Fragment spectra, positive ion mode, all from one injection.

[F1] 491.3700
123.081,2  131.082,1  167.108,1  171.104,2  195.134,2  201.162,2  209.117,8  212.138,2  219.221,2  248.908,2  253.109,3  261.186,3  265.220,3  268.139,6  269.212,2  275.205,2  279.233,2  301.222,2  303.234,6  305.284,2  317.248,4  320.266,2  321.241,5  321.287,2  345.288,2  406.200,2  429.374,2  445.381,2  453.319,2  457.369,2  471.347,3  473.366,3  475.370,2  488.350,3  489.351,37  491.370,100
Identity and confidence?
Ion formula probably C30H51O5+. A better scan would help confirm this. Elutes at 5.4 min.

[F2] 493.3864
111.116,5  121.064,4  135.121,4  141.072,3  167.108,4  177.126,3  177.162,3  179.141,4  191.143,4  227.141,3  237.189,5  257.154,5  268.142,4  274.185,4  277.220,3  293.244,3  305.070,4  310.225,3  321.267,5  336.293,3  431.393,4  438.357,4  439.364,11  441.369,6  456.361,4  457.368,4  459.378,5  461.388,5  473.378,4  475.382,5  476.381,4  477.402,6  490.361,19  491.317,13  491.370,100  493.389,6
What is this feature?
Ion formula probably C30H51O5+. What was isolated is the M+2 isotope of that ion. Elutes at 5.4 min.

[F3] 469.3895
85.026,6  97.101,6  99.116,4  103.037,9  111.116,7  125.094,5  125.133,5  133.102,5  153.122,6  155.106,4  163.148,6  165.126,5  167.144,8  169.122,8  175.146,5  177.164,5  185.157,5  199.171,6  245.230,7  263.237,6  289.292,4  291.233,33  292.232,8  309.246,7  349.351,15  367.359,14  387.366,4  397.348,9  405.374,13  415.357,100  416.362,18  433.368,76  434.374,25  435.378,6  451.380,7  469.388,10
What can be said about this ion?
Ion formula probably C28H53O5+. Elutes at 5.4 min.
Annotated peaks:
- 97.101 C7H13+
- 111.116 C8H15+
- 125.094 C8H13O+
- 125.133 C9H17+
- 133.102 C10H13+
- 163.148 C12H19+
- 165.126 C11H17O+
- 167.144 C11H19O+
- 169.122 C10H17O2+
- 175.146 C13H19+
- 177.164 C13H21+
- 199.171 C12H23O2+
- 263.237 C18H31O+
- 367.359 C24H47O2+ (C4H6O3 lost)
- 397.348 C28H45O+ (H8O4 lost)
- 405.374 C27H49O2+ (CH2O2 + H2O lost)
- 415.357 C28H47O2+ (3 H2O lost)
- 433.368 C28H49O3+ (2 H2O lost)
- 451.380 C28H51O4+ (H2O lost)
- 469.388 C28H53O5+ (precursor)

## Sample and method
Sample origin: Homo sapiens
MS platform: maXis
Study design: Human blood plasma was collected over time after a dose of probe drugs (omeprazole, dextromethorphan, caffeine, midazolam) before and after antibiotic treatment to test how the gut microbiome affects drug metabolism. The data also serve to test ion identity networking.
Preparation in this study: Blood plasma untargeted LC-MS/MS on a maXis qTOF, positive mode.
Clinical group: before antibiotics
Method: LC-MS/MS positive mode maXis
Treatment: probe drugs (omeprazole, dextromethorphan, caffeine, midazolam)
Time: 360 min after dosing
Material: blood plasma
Data set: INN - Drug Metabolism Blood
